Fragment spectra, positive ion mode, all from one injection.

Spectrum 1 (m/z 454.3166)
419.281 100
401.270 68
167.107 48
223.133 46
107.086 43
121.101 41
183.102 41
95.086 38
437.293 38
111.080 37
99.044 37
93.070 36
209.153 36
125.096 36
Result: Ion C25H44NO6+, likely [M+NH4]+ of C25H40O6; structure open. RT 599 s.

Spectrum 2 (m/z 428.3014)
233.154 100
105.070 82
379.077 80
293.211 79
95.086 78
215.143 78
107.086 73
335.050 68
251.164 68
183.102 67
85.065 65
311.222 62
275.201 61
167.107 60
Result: Main product ions: 293.211 C18H29O3+, 233.154 C15H21O2+, 105.070 C8H9+. Ion C23H42NO6+, likely [M+NH4]+ of C23H38O6; structure open. RT 600 s.

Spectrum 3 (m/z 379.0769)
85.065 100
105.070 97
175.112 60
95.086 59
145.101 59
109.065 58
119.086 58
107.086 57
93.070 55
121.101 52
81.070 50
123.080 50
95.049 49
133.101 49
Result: By mass alone: 105.070 C8H9+, 95.086 C7H11+, 85.065 C5H9O+. Tentative formulas, best first: C16H15N2O9+ (score 0.29, explains 100%); C12H21NaO10P+ (score 0.18, explains 100%); C19H20ClO4S+ (score 0.10, explains 100%). RT 603 s.

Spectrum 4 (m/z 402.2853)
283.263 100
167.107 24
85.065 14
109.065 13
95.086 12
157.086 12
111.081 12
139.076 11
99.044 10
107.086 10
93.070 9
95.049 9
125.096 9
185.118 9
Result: Ion C21H40NO6+, likely [M+NH4]+ of C21H36O6; structure open. RT 604 s.
Possible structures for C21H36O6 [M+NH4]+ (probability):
- CCCC(=O)CC1CCC(C(C)C(O)C(C)C2CCC(C(C)C(=O)O)O2)O1 (7%)
- CCC1C(O)CC2(OC1C)OC(C(C)C=CCCC(=O)O)C(C)C(O)C2C (in silico) (5%)
- CCC1C2CC(=O)C(C)CC(O)C3OC(C)(CCC(C(O)O2)C1O)CC3C (4%)
- none of these (84%)

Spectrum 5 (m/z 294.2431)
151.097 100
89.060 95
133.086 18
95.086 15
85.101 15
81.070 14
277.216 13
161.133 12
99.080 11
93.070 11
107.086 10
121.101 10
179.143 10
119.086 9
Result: Precursor loses NH3 to 277.216. Main product ions: 95.086 C7H11+, 85.101 C6H13+. Composition C18H32NO2+; not identified further. RT 604 s.

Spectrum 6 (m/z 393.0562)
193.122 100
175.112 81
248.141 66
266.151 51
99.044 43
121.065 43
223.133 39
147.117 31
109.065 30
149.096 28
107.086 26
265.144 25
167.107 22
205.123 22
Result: By mass alone: 147.117 C11H15+, 121.065 C8H9O+, 99.044 C5H7O2+. RT 605 s.

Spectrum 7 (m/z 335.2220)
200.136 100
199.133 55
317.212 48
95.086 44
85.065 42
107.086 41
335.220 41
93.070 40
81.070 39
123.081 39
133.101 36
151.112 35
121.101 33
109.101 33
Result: Precursor loses H2O to 317.212. Composition C20H31O4+; not identified further. RT 606 s.

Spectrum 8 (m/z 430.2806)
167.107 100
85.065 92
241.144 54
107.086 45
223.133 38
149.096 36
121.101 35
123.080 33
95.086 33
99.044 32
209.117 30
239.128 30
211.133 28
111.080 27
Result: Fragment formulas: 241.144 C13H21O4+, 107.086 C8H11+, 85.065 C5H9O+. Ion C22H40NO7+, likely [M+NH4]+ of C22H36O7; structure open. RT 607 s.

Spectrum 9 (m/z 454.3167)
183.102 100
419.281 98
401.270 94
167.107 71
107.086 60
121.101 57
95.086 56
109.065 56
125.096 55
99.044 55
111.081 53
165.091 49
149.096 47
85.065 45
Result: Assigned ions: 401.270 C25H37O4+, 183.102 C10H15O3+, 107.086 C8H11+. Ion C25H44NO6+, likely [M+NH4]+ of C25H40O6; structure open. RT 607 s.

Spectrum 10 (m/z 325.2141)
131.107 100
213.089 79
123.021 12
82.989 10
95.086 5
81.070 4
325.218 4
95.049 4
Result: Main product ions: 213.089 C7H18O5P+, 131.107 C7H15O2+, 123.021 C3H8O3P+, 82.989 H4O3P+. Best ion formula, uncertain: C15H34O5P+. RT 608 s.

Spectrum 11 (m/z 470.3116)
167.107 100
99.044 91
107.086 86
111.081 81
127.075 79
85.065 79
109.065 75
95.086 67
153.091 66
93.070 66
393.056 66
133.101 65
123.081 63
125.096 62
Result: Ion C25H44NO7+, likely [M+NH4]+ of C25H40O7; structure open. RT 612 s.

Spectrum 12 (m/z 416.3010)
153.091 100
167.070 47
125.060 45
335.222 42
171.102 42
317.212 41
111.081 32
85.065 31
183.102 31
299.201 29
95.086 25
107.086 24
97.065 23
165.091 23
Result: Ion C22H42NO6+, likely [M+NH4]+ of C22H38O6; structure open. RT 616 s.

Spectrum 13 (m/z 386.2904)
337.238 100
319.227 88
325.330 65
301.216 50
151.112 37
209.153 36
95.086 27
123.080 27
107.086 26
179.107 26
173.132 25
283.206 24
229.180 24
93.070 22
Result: Fragment formulas: 337.238 C20H33O4+, 319.227 C20H31O3+. Ion C21H40NO5+, likely [M+NH4]+ of C21H36O5; structure open. RT 616 s.

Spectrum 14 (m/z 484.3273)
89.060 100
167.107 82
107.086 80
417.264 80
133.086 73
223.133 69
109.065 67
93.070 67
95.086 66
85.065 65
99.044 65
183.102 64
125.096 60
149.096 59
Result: Ion C26H46NO7+, likely [M+NH4]+ of C26H42O7; structure open. RT 619 s.

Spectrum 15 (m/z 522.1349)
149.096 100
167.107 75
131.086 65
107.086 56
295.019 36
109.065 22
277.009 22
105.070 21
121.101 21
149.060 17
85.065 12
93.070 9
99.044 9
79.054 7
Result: By mass alone: 131.086 C10H11+, 109.065 C7H9O+, 107.086 C8H11+. RT 627 s.

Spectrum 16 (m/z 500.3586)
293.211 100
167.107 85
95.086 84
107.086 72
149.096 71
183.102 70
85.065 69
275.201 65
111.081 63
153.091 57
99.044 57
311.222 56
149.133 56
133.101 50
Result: Ion C27H50NO7+, likely [M+NH4]+ of C27H46O7; structure open. RT 631 s.

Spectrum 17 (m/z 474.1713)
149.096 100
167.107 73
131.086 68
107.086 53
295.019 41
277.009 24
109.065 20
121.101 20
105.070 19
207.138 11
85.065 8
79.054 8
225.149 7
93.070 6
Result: By mass alone: 131.086 C10H11+, 109.065 C7H9O+, 107.086 C8H11+. RT 631 s.

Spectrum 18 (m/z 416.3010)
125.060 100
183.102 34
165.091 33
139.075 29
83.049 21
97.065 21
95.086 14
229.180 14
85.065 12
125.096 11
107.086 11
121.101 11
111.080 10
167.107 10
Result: Ion C22H42NO6+, likely [M+NH4]+ of C22H38O6; structure open. RT 635 s.

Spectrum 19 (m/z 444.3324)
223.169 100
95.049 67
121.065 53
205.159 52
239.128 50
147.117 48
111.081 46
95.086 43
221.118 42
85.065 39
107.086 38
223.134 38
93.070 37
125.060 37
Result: Ion C24H46NO6+, likely [M+NH4]+ of C24H42O6; structure open. RT 636 s.

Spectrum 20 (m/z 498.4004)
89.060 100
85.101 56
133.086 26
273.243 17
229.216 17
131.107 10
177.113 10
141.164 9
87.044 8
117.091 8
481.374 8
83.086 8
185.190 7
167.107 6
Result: Tentatively CCCCCCCCCCCOCCOCCOCCOCCOCCOCCOCCO or a related isomer (C25H52O8, [M+NH4]+). Likely class: Organooxygen compounds. RT 636 s.

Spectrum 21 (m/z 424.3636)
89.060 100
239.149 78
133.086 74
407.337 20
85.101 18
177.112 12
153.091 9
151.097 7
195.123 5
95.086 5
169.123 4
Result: Precursor loses NH3 to 407.337. Likely Laureth-5, CCCCCCCCCCCCOCCOCCOCCOCCOCCO or a close isomer (C22H46O6, [M+NH4]+). Likely class: Organooxygen compounds. RT 643 s.
Possible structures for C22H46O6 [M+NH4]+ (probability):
- Laureth-5, CCCCCCCCCCCCOCCOCCOCCOCCOCCO (79%)
- none of these (21%)

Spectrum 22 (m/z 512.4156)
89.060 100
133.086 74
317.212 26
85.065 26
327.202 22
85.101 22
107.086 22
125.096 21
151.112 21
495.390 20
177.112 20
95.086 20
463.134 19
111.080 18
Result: Precursor loses NH3 to 495.390. Tentatively Dodecylheptaglycol, CCCCCCCCCCCCOCCOCCOCCOCCOCCOCCOCCO or a related isomer (C26H54O8, [M+NH4]+). Likely class: Organooxygen compounds. This scan alone may not settle the call. RT 643 s.
Possible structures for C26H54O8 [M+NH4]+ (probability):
- Dodecylheptaglycol, CCCCCCCCCCCCOCCOCCOCCOCCOCCOCCOCCO (31%)
- none of these (69%)

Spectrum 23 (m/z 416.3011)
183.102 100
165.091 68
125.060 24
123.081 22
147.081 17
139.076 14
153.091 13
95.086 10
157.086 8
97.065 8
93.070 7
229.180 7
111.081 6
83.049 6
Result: Ion C22H42NO6+, likely [M+NH4]+ of C22H38O6; structure open. RT 644 s.

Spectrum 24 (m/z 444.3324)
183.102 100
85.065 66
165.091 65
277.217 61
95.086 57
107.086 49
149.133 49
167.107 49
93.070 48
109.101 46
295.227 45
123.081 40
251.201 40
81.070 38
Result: Fragment formulas: 183.102 C10H15O3+, 107.086 C8H11+, 95.086 C7H11+, 85.065 C5H9O+. Best ion formula, uncertain: C24H46NO6+. RT 644 s.

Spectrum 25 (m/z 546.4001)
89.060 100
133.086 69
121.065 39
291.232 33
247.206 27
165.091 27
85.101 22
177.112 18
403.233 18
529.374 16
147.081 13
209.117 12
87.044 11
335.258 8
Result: Precursor loses NH3 to 529.374. Tentatively CCCCCCCCCc1ccc(OCCOCCOCCOCCOCCOCCOCCO)cc1 or a related isomer (C29H52O8, [M+NH4]+). Likely class: Benzene and substituted derivatives. RT 645 s.
Possible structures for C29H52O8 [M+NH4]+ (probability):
- CCCCCCCCCc1ccc(OCCOCCOCCOCCOCCOCCOCCO)cc1 (22%)
- CCCCCCC(C)(C)c1ccc(OCCOCCOCCOCCOCCOCCOCCO)cc1 (18%)
- none of these (60%)

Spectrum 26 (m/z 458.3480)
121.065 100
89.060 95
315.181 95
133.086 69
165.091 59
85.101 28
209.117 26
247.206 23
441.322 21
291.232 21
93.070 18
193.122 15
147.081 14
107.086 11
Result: Precursor loses NH3 to 441.322. Tentatively CCCCCCCCCc1ccc(OCCOCCOCCOCCOCCO)cc1 or a related isomer (C25H44O6, [M+NH4]+). Likely class: Benzene and substituted derivatives. RT 645 s.
Possible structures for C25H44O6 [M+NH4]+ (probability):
- CCCCCCC(C)(C)c1ccc(OCCOCCOCCOCCOCCO)cc1 (28%)
- CCCCCCCCCc1ccc(OCCOCCOCCOCCOCCO)cc1 (14%)
- none of these (58%)

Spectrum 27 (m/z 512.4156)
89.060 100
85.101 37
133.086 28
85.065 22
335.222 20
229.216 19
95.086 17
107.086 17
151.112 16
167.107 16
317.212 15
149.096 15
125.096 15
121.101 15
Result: Tentatively Dodecylheptaglycol, CCCCCCCCCCCCOCCOCCOCCOCCOCCOCCOCCO or a related isomer (C26H54O8, [M+NH4]+). Likely class: Organooxygen compounds. This scan alone may not settle the call. RT 650 s.
Possible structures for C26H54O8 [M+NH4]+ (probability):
- Dodecylheptaglycol, CCCCCCCCCCCCOCCOCCOCCOCCOCCOCCOCCO (31%)
- none of these (69%)

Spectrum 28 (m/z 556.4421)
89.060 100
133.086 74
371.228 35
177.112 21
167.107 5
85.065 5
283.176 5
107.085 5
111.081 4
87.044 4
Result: Likely Octaethylene glycol monododecyl ether, CCCCCCCCCCCCOCCOCCOCCOCCOCCOCCOCCOCCO or a close isomer (C28H58O9, [M+NH4]+). Likely class: Organooxygen compounds. RT 653 s.
Possible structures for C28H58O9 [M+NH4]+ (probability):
- Octaethylene glycol monododecyl ether, CCCCCCCCCCCCOCCOCCOCCOCCOCCOCCOCCOCCO (72%)
- none of these (28%)

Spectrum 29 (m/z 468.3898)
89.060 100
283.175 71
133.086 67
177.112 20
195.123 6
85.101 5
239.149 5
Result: Ion C24H54NO7+, likely [M+NH4]+ of C24H50O7; structure open. RT 655 s.
Possible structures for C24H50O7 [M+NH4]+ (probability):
- Hexaethylene glycol monododecyl ether, CCCCCCCCCCCCOCCOCCOCCOCCOCCOCCO (38%)
- CCCCCCCCCCC(C)OCCOCCOCCOCCOCCOCCO (in silico) (5%)
- none of these (57%)

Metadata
Source given for the study: environmental samples
Mass spectrometer: Q Exactive
Preparation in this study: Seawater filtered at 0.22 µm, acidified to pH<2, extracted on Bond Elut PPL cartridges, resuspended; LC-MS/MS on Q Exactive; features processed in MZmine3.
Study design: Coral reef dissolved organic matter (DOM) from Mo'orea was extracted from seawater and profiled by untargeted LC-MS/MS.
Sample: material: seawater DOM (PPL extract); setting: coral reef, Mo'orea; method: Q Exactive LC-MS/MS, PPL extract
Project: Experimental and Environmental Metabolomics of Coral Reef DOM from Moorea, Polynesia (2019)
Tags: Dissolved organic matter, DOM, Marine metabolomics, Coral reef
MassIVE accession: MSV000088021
